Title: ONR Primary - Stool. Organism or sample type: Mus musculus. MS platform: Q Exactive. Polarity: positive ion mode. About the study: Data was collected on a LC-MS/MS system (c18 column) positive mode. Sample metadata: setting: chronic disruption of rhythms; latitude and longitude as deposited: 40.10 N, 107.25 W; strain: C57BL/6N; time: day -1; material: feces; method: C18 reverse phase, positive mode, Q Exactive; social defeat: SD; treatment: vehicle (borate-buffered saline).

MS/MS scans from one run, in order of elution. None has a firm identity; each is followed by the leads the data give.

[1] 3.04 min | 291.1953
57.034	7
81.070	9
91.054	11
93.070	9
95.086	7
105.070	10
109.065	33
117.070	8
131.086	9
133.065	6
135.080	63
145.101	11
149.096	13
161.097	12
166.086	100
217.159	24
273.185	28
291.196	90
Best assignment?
Composition C18H27O3+; not identified further. A better scan would help confirm this. (p = 0.98).
Peaks: 57.034 = C3H5O+ | 81.070 = C6H9+ | 91.054 = C7H7+ | 93.070 = C7H9+ | 95.086 = C7H11+ | 105.070 = C8H9+ | 109.065 = C7H9O+ | 117.070 = C9H9+ | 131.086 = C10H11+ | 133.065 = C9H9O+ | 135.080 = C9H11O+ | 145.101 = C11H13+ | 149.096 = C10H13O+ | 161.097 = C11H13O+ | 217.159 = C15H21O+ (loss of C3H6O2) | 273.185 = C18H25O2+ (loss of H2O) | 291.196 = C18H27O3+ precursor

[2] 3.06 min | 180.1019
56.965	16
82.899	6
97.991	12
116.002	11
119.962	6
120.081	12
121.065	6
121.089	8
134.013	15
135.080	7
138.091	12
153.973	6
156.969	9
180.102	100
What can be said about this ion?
Composition C10H14NO2+; not identified further. A better scan would help confirm this.

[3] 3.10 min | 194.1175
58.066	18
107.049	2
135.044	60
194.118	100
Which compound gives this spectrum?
Tentatively (4-carboxyphenyl)methyl-trimethylazanium, C[N+](C)(C)Cc1ccc(C(=O)O)cc1 (C11H16NO2, [M]+). (p = 0.58).
Peaks: 58.066 = C3H8N+ | 135.044 = C8H7O2+ (loss of C3H9N) | 194.118 = C11H16NO2+ precursor
Chance of each structure for C11H16NO2 [M]+: (4-carboxyphenyl)methyl-trimethylazanium, C[N+](C)(C)Cc1ccc(C(=O)O)cc1, p=58% | (3-carboxyphenyl)methyl-trimethylazanium, C[N+](C)(C)Cc1cccc(C(=O)O)c1, p=6% | something else, p=36%
